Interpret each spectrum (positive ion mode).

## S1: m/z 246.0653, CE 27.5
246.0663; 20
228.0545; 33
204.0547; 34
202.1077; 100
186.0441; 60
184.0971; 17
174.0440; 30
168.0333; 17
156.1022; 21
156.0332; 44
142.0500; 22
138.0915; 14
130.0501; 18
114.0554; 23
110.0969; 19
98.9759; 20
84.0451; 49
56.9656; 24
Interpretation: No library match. No confident formula. Mass differences fit H2O to 228.0545, C2H2O to 204.0547, C2H4O2 to 186.0441. Small ions: 142.0500 C6H8NO3+, 138.0915 C8H12NO+, 130.0501 C5H8NO3+, 114.0554 C5H8NO2+, 110.0969 C7H12N+.

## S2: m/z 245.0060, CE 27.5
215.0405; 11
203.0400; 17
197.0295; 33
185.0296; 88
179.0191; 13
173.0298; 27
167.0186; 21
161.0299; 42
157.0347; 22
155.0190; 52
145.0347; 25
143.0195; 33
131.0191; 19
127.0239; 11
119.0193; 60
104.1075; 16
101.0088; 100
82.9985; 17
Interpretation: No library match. No confident formula.

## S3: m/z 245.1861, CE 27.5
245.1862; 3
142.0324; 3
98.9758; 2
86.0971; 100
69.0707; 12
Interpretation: Tentatively H-Leu-Ile-OH, CCC(C)C(NC(=O)C(N)CC(C)C)C(=O)O or a related isomer (C12H24N2O3, [M+H]+). Class: Carboxylic acids and derivatives. Confidence 0.52.
Assigned peaks: m/z 245.1862 C12H25N2O3+ (precursor) | m/z 86.0971 C5H12N+ | m/z 69.0707 C5H9+
Chance of each structure for C12H24N2O3 [M+H]+: Isoleucylisoleucine, CCC(C)C(N)C(=O)NC(C(=O)O)C(C)CC 6% | Leucylleucine, CC(C)CC(N)C(=O)NC(CC(C)C)C(=O)O 5% | H-Leu-Ile-OH, CCC(C)C(NC(=O)C(N)CC(C)C)C(=O)O 5% | H-Ile-Leu-OH, CCC(C)C(N)C(=O)NC(CC(C)C)C(=O)O 4% | other 80%

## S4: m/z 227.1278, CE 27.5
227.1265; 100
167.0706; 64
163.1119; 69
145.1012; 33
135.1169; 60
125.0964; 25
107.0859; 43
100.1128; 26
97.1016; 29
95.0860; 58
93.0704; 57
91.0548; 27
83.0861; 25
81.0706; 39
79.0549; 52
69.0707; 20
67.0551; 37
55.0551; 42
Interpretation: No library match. No confident formula. Mass differences fit CH2O2 + H2O to 163.1119, C5H8O4 to 95.0860, C6H10O4 to 81.0706. Small ions: 167.0706 C9H11O3+, 163.1119 C11H15O+, 135.1169 C10H15+, 125.0964 C8H13O+, 107.0859 C8H11+, 97.1016 C7H13+, 95.0860 C7H11+, 93.0704 C7H9+, 91.0548 C7H7+, 83.0861 C6H11+.

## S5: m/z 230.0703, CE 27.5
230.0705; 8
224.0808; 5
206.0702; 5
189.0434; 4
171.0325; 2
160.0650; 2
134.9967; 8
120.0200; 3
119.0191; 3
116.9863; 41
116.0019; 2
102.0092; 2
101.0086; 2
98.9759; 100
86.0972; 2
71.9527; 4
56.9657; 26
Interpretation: Likely calcium adduct ion: CaC8H16NO4+. Confidence 0.90.

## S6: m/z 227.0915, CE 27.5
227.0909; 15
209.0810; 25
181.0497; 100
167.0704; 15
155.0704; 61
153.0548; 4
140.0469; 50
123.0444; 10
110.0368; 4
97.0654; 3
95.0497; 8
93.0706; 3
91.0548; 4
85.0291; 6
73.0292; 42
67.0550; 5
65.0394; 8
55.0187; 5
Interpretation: Tentatively COc1cc(C(=O)CCO)cc(OC)c1O (C11H14O5, [M+H]+). Confidence 0.67.
Assigned peaks: m/z 227.0909 C11H15O5+ (precursor) | m/z 209.0810 C11H13O4+ (H2O lost) | m/z 181.0497 C9H9O4+ (C2H6O lost) | m/z 167.0704 C9H11O3+ (C2H4O2 lost) | m/z 155.0704 C8H11O3+ (C3H4O2 lost) | m/z 140.0469 C7H8O3+• | m/z 123.0444 C7H7O2+ | m/z 95.0497 C6H7O+ | m/z 91.0548 C7H7+ | m/z 85.0291 C4H5O2+ | m/z 73.0292 C3H5O2+ | m/z 67.0550 C5H7+ | m/z 65.0394 C5H5+ | m/z 55.0187 C3H3O+
Chance of each structure for C11H14O5 [M+H]+: COc1cc(C(=O)CCO)cc(OC)c1O 67% | other 33%

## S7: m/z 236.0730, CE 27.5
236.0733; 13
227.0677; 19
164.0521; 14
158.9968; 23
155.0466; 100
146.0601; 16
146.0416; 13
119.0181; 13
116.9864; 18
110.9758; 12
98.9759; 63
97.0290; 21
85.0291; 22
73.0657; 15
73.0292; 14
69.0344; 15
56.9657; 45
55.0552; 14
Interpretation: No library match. No confident formula. Small ions: 97.0290 C5H5O2+.

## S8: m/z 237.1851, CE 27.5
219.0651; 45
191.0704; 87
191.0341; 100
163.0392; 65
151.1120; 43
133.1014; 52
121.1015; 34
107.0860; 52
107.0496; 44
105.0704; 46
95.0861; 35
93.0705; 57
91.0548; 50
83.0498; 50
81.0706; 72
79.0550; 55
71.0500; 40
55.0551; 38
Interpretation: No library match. No confident formula. Small ions: 151.1120 C10H15O+, 133.1014 C10H13+, 121.1015 C9H13+, 107.0860 C8H11+, 107.0496 C7H7O+, 105.0704 C8H9+, 95.0861 C7H11+, 93.0705 C7H9+, 91.0548 C7H7+.

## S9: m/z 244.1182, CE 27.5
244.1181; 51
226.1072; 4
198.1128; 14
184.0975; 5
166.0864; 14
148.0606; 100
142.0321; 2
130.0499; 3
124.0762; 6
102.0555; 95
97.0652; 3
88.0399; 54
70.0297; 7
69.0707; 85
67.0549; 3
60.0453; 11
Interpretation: Likely formula C11H17NO5 ([M+H]+, ion C11H18NO5+). Confidence 0.76.
Assigned peaks: m/z 244.1181 C11H18NO5+ (precursor) | m/z 198.1128 C10H16NO3+ (CH2O2 lost) | m/z 184.0975 C9H14NO3+ (C2H4O2 lost) | m/z 166.0864 C9H12NO2+ (C2H6O3 lost) | m/z 148.0606 C5H10NO4+ (C6H8O lost) | m/z 124.0762 C7H10NO+ | m/z 102.0555 C4H8NO2+ | m/z 88.0399 C3H6NO2+ | m/z 70.0297 C3H4NO+ | m/z 69.0707 C5H9+ | m/z 60.0453 C2H6NO+

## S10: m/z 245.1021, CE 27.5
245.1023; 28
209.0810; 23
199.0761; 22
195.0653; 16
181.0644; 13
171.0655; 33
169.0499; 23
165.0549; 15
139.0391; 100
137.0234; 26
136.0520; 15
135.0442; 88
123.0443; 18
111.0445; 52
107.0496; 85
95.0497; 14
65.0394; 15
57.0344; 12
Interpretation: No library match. No confident formula. Mass differences fit 2 H2O to 209.0810, C6H12O6 to 65.0394. Small ions: 171.0655 C8H11O4+, 169.0499 C8H9O4+, 139.0391 C7H7O3+, 123.0443 C7H7O2+, 111.0445 C6H7O2+, 107.0496 C7H7O+, 95.0497 C6H7O+.

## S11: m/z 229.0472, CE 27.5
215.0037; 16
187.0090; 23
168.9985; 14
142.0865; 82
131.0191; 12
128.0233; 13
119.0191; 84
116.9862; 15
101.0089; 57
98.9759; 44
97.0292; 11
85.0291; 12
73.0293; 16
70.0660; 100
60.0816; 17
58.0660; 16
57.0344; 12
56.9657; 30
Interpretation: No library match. No confident formula.

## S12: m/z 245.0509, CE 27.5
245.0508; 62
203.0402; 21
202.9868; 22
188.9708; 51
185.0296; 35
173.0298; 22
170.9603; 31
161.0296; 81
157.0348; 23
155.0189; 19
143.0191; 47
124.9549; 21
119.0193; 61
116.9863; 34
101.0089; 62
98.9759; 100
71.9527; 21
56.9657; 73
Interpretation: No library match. No confident formula. Mass differences fit C2H2O to 203.0402, C2H4O2 to 185.0296.

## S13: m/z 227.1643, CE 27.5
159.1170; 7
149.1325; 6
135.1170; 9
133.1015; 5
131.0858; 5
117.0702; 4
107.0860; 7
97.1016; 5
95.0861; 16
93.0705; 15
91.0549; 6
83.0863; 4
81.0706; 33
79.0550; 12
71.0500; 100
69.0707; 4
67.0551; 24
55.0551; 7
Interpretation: A weak lead: FA 12:2;O methyl ester, C13H22O3, [M+H]+. Confidence 0.59.
Assigned peaks: m/z 159.1170 C12H15+ (CH8O3 lost) | m/z 149.1325 C11H17+ (C2H6O3 lost) | m/z 135.1170 C10H15+ (C3H8O3 lost) | m/z 133.1015 C10H13+ (C3H10O3 lost) | m/z 131.0858 C10H11+ (C3H12O3 lost) | m/z 117.0702 C9H9+ | m/z 107.0860 C8H11+ | m/z 97.1016 C7H13+ | m/z 95.0861 C7H11+ | m/z 93.0705 C7H9+ | m/z 91.0549 C7H7+ | m/z 81.0706 C6H9+ | m/z 79.0550 C6H7+ | m/z 71.0500 C4H7O+ | m/z 69.0707 C5H9+ | m/z 67.0551 C5H7+ | m/z 55.0551 C4H7+

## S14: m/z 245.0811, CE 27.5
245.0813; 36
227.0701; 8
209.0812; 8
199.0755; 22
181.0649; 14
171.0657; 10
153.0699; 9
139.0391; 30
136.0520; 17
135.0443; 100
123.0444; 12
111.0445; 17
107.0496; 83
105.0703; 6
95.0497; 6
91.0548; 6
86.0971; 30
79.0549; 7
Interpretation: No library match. No confident formula. Mass differences fit CH2O2 to 199.0755, CH2O2 + H2O to 181.0649. Small ions: 139.0391 C7H7O3+, 123.0444 C7H7O2+, 111.0445 C6H7O2+, 107.0496 C7H7O+, 105.0703 C8H9+, 95.0497 C6H7O+, 91.0548 C7H7+, 86.0971 C5H12N+.

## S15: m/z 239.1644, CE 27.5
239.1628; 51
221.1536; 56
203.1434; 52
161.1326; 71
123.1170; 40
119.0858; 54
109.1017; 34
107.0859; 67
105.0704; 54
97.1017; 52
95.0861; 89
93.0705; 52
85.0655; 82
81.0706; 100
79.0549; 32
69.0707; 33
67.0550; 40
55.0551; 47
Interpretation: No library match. No confident formula. Mass differences fit H2O to 221.1536, 2 H2O to 203.1434. Small ions: 161.1326 C12H17+, 123.1170 C9H15+, 119.0858 C9H11+, 109.1017 C8H13+, 107.0859 C8H11+, 105.0704 C8H9+, 97.1017 C7H13+, 95.0861 C7H11+, 93.0705 C7H9+, 85.0655 C5H9O+.

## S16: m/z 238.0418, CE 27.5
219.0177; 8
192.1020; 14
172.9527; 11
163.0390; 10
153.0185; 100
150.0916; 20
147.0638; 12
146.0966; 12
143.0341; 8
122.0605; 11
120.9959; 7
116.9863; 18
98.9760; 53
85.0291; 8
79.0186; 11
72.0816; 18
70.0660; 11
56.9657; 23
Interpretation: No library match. No confident formula. Small ions: 143.0341 C6H7O4+.

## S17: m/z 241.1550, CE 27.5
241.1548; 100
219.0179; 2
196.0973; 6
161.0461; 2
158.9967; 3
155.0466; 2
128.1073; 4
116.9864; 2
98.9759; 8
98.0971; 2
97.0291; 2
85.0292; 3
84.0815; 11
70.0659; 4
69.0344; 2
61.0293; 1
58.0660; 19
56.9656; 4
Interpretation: Tentative composition C12H21N2O3+. Confidence 0.61.
Assigned peaks: m/z 241.1548 C12H21N2O3+ (precursor) | m/z 196.0973 C10H14NO3+ (C2H7N lost) | m/z 128.1073 C7H14NO+ | m/z 98.0971 C6H12N+ | m/z 97.0291 C5H5O2+ | m/z 85.0292 C4H5O2+ | m/z 84.0815 C5H10N+ | m/z 70.0659 C4H8N+ | m/z 69.0344 C4H5O+ | m/z 61.0293 C2H5O2+ | m/z 58.0660 C3H8N+

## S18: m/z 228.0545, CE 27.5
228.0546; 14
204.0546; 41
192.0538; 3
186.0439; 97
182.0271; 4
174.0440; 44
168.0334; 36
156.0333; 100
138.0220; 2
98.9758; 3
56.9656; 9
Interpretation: Likely calcium adduct ion: CaC8H14NO4+. Confidence 0.89.

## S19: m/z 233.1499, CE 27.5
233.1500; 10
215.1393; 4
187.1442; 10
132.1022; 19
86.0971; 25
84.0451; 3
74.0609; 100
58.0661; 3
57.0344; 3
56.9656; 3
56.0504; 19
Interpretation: Likely formula C10H20N2O4 ([M+H]+, ion C10H21N2O4+). Class: Carboxylic acids and derivatives. Confidence 0.99.
Assigned peaks: m/z 233.1500 C10H21N2O4+ (precursor) | m/z 187.1442 C9H19N2O2+ (CH2O2 lost) | m/z 132.1022 C6H14NO2+ | m/z 86.0971 C5H12N+ | m/z 74.0609 C3H8NO+ | m/z 56.0504 C3H6N+
Chance of each structure for C10H20N2O4 [M+H]+: Threonylleucine, CC(C)CC(NC(=O)C(N)C(C)O)C(=O)O 30% | Thr-Ile, CCC(C)C(NC(=O)C(N)C(C)O)C(=O)O 10% | other 60%

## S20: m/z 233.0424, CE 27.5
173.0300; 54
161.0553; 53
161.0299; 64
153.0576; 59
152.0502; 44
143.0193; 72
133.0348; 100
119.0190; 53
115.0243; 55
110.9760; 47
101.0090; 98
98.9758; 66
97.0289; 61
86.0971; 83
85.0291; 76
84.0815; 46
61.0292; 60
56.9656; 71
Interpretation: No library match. No confident formula. Small ions: 97.0289 C5H5O2+.

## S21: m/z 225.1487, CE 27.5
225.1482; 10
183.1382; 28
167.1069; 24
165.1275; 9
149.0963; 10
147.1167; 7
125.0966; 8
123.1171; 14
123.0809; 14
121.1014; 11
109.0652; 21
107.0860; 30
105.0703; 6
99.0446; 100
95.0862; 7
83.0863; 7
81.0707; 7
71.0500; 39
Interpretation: Likely formula C13H20O3 ([M+H]+, ion C13H21O3+). Confidence 0.84.
Assigned peaks: m/z 225.1482 C13H21O3+ (precursor) | m/z 183.1382 C11H19O2+ (C2H2O lost) | m/z 167.1069 C10H15O2+ (C3H6O lost) | m/z 165.1275 C11H17O+ (C2H4O2 lost) | m/z 149.0963 C10H13O+ (C3H8O2 lost) | m/z 147.1167 C11H15+ (C2H6O3 lost) | m/z 125.0966 C8H13O+ | m/z 123.1171 C9H15+ | m/z 123.0809 C8H11O+ | m/z 121.1014 C9H13+ | m/z 109.0652 C7H9O+ | m/z 107.0860 C8H11+ | m/z 105.0703 C8H9+ | m/z 99.0446 C5H7O2+ | m/z 95.0862 C7H11+ | m/z 83.0863 C6H11+ | m/z 81.0707 C6H9+ | m/z 71.0500 C4H7O+

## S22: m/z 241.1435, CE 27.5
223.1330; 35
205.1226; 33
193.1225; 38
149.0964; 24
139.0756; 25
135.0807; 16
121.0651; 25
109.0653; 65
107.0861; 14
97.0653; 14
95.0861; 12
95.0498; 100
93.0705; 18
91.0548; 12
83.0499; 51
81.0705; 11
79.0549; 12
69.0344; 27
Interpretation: Likely formula C13H20O4 ([M+H]+, ion C13H21O4+). Confidence 0.83.
Assigned peaks: m/z 223.1330 C13H19O3+ (H2O lost) | m/z 205.1226 C13H17O2+ (2 H2O lost) | m/z 193.1225 C12H17O2+ (CH4O2 lost) | m/z 149.0964 C10H13O+ (C3H8O3 lost) | m/z 139.0756 C8H11O2+ | m/z 135.0807 C9H11O+ | m/z 121.0651 C8H9O+ | m/z 109.0653 C7H9O+ | m/z 107.0861 C8H11+ | m/z 97.0653 C6H9O+ | m/z 95.0861 C7H11+ | m/z 95.0498 C6H7O+ | m/z 93.0705 C7H9+ | m/z 91.0548 C7H7+ | m/z 83.0499 C5H7O+ | m/z 81.0705 C6H9+ | m/z 79.0549 C6H7+ | m/z 69.0344 C4H5O+

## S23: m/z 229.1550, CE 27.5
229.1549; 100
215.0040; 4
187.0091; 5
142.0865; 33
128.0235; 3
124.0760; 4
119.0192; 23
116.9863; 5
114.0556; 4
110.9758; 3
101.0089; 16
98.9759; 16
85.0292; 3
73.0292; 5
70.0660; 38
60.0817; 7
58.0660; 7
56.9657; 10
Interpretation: Tentative composition C11H21N2O3+. This spectrum alone may not be enough to confirm it. Confidence 0.77.
Assigned peaks: m/z 229.1549 C11H21N2O3+ (precursor) | m/z 142.0865 C7H12NO2+ (C4H9NO lost) | m/z 124.0760 C7H10NO+ | m/z 114.0556 C5H8NO2+ | m/z 85.0292 C4H5O2+ | m/z 73.0292 C3H5O2+ | m/z 70.0660 C4H8N+ | m/z 60.0817 C3H10N+ | m/z 58.0660 C3H8N+
Chance of each structure for C11H20N2O3 [M]+: Tmap, CC(C(=O)N1CCCC1C(=O)[O-])[N+](C)(C)C 30% | other 70%

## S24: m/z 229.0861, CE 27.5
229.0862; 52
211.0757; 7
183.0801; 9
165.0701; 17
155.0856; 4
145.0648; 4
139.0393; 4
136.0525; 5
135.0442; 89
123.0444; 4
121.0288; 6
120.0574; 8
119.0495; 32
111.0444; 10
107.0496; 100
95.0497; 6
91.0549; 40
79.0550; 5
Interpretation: Likely O=C1C=C(C=Cc2ccc(O)cc2)C=C(O)C1 (C14H12O3, [M+H]+). Confidence 0.74.
Assigned peaks: m/z 229.0862 C14H13O3+ (precursor) | m/z 211.0757 C14H11O2+ (H2O lost) | m/z 183.0801 C13H11O+ (CH2O2 lost) | m/z 165.0701 C13H9+ (CH2O2 + H2O lost) | m/z 155.0856 C12H11+ (C2H2O3 lost) | m/z 145.0648 C10H9O+ (C4H4O2 lost) | m/z 139.0393 C7H7O3+ (C7H6 lost) | m/z 135.0442 C8H7O2+ from *C=CC1=CC(=O)CC(O)=C1 | m/z 123.0444 C7H7O2+ | m/z 121.0288 C7H5O2+ | m/z 119.0495 C8H7O+ from *C=Cc1ccc(O)cc1 | m/z 111.0444 C6H7O2+ from *C1=CC(=O)CC(O)=C1 | m/z 107.0496 C7H7O+ | m/z 95.0497 C6H7O+ from *c1ccc(O)cc1 | m/z 91.0549 C7H7+ benzyl/tropylium | m/z 79.0550 C6H7+
Chance of each structure for C14H12O3 [M+H]+: O=C1C=C(C=Cc2ccc(O)cc2)C=C(O)C1 74% | other 26%

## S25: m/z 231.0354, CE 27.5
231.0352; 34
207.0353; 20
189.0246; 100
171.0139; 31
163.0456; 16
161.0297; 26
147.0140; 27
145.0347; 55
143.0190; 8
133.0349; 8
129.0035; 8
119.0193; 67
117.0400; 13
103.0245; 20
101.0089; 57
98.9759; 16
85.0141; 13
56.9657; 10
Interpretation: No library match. No confident formula. Mass differences fit C2H2O to 189.0246, C2H4O2 to 171.0139, C3H2O3 to 145.0347.

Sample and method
Study organism: Toxicodendron succedaneum
Acquired on: Q Exactive
Study: Reference metabolome of Toxicodendron succedaneum, several tissues, redundant spectra removed
